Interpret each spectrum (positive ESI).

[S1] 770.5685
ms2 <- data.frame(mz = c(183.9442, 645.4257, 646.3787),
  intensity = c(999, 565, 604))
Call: Best ion formula, uncertain: C43H81NO8P+. This scan alone may not settle the call. Much of the strong signal is not assigned to this ion. RT 18.1 min.

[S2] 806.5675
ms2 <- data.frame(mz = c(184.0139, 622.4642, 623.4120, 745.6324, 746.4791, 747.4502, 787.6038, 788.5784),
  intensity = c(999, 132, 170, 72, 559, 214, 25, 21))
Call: Best ion formula, uncertain: C46H81NO8P+. This scan alone may not settle the call. RT 17.8 min.

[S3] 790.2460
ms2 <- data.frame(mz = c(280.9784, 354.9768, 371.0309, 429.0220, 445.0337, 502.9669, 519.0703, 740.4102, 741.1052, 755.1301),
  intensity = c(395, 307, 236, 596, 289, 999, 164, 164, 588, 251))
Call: Likely siloxane background ion. This scan alone may not settle the call. Confidence 0.93. RT 17.0 min.

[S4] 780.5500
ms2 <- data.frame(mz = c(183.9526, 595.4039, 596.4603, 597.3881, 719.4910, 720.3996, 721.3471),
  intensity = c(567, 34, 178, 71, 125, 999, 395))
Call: Best ion formula, uncertain: C44H79NO8P+. This scan alone may not settle the call. Much of the strong signal is not assigned to this ion. RT 17.7 min.

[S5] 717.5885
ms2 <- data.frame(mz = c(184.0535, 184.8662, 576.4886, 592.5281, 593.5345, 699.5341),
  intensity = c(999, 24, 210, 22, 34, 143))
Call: Ion formula C40H82N2O6P+; adduct and structure open. This scan alone may not settle the call. RT 19.3 min.

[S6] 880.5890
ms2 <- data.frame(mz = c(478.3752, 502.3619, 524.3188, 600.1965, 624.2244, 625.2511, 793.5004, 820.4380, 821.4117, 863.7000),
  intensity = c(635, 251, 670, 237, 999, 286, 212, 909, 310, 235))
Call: Best ion formula, uncertain: C45H87NO13P+. Much of the strong signal is not assigned to this ion. RT 17.3 min.

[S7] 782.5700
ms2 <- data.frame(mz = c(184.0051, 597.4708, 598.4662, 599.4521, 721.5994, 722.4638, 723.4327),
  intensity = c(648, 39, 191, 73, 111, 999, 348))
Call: Best ion formula, uncertain: C44H81NO8P+. This scan alone may not settle the call. Much of the strong signal is not assigned to this ion. RT 19.2 min.

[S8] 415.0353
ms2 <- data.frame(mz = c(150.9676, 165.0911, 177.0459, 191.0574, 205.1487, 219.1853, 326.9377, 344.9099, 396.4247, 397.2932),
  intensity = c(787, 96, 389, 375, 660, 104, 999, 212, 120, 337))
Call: Likely inorganic or metal-containing ion. This scan alone may not settle the call. Confidence 0.78. RT 18.5 min.

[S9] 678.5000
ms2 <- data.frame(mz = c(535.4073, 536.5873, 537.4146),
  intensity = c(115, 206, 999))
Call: Likely inorganic or metal-containing ion. This scan alone may not settle the call. Confidence 0.58. RT 18.0 min.

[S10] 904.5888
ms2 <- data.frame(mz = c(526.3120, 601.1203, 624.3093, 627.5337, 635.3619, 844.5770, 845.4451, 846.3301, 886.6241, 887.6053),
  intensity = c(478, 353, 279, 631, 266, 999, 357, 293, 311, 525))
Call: Best ion formula, uncertain: C47H87NO13P+. RT 17.2 min.

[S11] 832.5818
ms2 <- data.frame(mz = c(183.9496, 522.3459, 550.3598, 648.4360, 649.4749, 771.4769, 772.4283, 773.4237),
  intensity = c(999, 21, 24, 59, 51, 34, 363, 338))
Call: Best ion formula, uncertain: C48H83NO8P+. This scan alone may not settle the call. Much of the strong signal is not assigned to this ion. RT 18.7 min.

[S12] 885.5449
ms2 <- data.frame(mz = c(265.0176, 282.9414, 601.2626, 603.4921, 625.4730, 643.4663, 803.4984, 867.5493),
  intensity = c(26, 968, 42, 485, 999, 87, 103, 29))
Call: Best ion formula, uncertain: C45H83NaO13P+. This scan alone may not settle the call. RT 17.4 min.

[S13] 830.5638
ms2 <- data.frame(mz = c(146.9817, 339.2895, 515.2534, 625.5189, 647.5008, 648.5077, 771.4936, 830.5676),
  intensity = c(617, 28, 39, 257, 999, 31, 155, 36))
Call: Ion C46H82NNaO8P+, likely [M+Na]+ of C46H82NO8P; structure open. Likely class: Glycerophospholipids. Confidence 0.78. RT 18.8 min.
Assigned peaks: 146.9817 C2H5NaO4P+; 625.5189 C41H69O4+; 771.4936 C43H73NaO8P+; 830.5676 precursor

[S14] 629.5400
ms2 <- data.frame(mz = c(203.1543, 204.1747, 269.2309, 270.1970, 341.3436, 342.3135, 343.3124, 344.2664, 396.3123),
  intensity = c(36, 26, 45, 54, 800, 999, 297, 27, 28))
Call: Best ion formula, uncertain: C41H71O4+. What was isolated is the M+2 isotope of that ion. RT 17.1 min.

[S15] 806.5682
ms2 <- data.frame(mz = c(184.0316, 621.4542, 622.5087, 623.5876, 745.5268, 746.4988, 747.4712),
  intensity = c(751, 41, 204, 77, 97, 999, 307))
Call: Best ion formula, uncertain: C46H81NO8P+. Much of the strong signal is not assigned to this ion. RT 17.5 min.

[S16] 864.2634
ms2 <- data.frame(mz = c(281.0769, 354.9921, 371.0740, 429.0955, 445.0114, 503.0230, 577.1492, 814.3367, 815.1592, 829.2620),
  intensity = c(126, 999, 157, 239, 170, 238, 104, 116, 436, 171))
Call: Likely siloxane background ion. This scan alone may not settle the call. Confidence 0.93. RT 18.8 min.

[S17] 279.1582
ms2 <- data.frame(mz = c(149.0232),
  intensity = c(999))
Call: Ion C16H23O4+, likely [M+H]+ of C16H22O4; structure open. Likely class: Benzene and substituted derivatives. Confidence 0.77. RT 18.4 min.
Structure candidates for C16H22O4 [M+H]+, most likely first: Dibutyl phthalate, CCCCOC(=O)c1ccccc1C(=O)OCCCC (27%); Diisobutyl phthalate, CC(C)COC(=O)c1ccccc1C(=O)OCC(C)C (6%); Octyl hydrogen phthalate, CCCCCCCCOC(=O)c1ccccc1C(=O)O (5%); not listed (62%)
Assigned peaks: 149.0232 C8H5O3+

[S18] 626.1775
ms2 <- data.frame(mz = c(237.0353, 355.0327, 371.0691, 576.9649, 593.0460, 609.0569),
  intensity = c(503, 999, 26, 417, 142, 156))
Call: Likely siloxane background ion. This scan alone may not settle the call. Confidence 0.93. RT 17.7 min.

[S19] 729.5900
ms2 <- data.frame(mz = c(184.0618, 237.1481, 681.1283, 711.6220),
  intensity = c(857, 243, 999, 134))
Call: Best ion formula, uncertain: C41H82N2O6P+. This scan alone may not settle the call. Much of the strong signal is not assigned to this ion. RT 18.5 min.

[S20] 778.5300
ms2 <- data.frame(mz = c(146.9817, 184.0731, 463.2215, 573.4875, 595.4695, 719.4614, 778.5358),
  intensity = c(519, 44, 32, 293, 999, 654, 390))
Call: Best ion formula, uncertain: C42H78NNaO8P+. Likely class: Glycerophospholipids. Confidence 0.51. RT 17.5 min.
Assigned peaks: 146.9817 C2H5NaO4P+; 573.4875 C37H65O4+; 719.4614 C39H69NaO8P+; 778.5358 precursor

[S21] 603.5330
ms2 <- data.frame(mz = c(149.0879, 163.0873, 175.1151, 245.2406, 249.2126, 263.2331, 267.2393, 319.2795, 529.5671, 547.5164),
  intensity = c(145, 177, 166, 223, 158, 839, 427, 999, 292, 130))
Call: Best ion formula, uncertain: C39H71O4+. Much of the strong signal is not assigned to this ion. RT 17.2 min.

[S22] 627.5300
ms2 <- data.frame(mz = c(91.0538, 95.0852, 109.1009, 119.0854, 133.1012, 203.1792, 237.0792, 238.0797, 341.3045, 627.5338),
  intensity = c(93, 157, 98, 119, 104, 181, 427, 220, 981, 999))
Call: Best ion formula, uncertain: C41H71O4+. Confidence 0.69. RT 17.3 min.
Assigned peaks: 91.0538 C7H7+; 95.0852 C7H11+; 109.1009 C8H13+; 119.0854 C9H11+; 133.1012 C10H13+; 203.1792 C15H23+; 341.3045 C21H41O3+; 627.5338 precursor

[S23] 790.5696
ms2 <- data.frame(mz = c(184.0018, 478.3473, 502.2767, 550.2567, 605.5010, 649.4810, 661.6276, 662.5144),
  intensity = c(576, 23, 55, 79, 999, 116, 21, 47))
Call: Best ion formula, uncertain: C46H81NO7P+. This scan alone may not settle the call. RT 19.1 min.

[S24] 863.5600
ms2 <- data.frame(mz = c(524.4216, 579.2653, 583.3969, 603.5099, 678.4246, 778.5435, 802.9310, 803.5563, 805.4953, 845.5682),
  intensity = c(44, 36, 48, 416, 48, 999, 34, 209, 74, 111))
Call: Best ion formula, uncertain: C45H84O13P+. This scan alone may not settle the call. RT 17.3 min.

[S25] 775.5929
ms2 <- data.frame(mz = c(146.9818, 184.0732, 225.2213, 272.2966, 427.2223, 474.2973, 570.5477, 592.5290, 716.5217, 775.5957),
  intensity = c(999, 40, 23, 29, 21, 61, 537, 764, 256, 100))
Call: Best ion formula, uncertain: C42H84N2O8P+. Likely class: Glycerophospholipids. This scan alone may not settle the call. Confidence 0.79. RT 19.3 min.
Assigned peaks: 474.2973 C24H45NO6P+; 592.5290 C37H70NO4+; 716.5217 C39H75NO8P+; 775.5957 precursor

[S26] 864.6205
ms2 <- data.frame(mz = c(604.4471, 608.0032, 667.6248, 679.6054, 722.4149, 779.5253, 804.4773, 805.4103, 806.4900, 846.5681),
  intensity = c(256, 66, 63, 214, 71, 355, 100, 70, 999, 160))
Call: Best ion formula, uncertain: C46H90NO11S+. This scan alone may not settle the call. Much of the strong signal is not assigned to this ion. RT 17.3 min.

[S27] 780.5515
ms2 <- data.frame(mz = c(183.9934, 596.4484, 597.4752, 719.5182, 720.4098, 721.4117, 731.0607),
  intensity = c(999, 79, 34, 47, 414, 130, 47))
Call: Best ion formula, uncertain: C44H79NO8P+. RT 17.1 min.

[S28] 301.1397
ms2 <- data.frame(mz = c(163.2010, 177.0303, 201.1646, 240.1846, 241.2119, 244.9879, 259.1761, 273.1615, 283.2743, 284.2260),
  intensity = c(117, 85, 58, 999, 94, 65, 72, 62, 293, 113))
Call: Ion formula C16H22NaO4+; adduct and structure open. Another ion of the same compound would help confirm this. Much of the strong signal is not assigned to this ion. RT 18.0 min.

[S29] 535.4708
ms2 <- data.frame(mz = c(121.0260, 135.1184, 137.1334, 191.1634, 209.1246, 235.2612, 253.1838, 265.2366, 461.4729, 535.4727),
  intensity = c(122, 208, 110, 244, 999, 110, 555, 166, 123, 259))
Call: Ion formula C34H63O4+; adduct and structure open. This scan alone may not settle the call. Much of the strong signal is not assigned to this ion. RT 17.9 min.

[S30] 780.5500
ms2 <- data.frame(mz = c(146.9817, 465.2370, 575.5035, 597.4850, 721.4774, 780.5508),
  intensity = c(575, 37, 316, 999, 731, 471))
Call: Ion C42H80NNaO8P+, likely [M+Na]+ of C42H80NO8P; structure open. Likely class: Glycerophospholipids. Confidence 0.83. RT 18.8 min.
Assigned peaks: 146.9817 C2H5NaO4P+; 575.5035 C37H67O4+; 721.4774 C39H71NaO8P+; 780.5508 precursor

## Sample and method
Species: Homo sapiens
Mass spectrometer: LTQ Velos ETD
This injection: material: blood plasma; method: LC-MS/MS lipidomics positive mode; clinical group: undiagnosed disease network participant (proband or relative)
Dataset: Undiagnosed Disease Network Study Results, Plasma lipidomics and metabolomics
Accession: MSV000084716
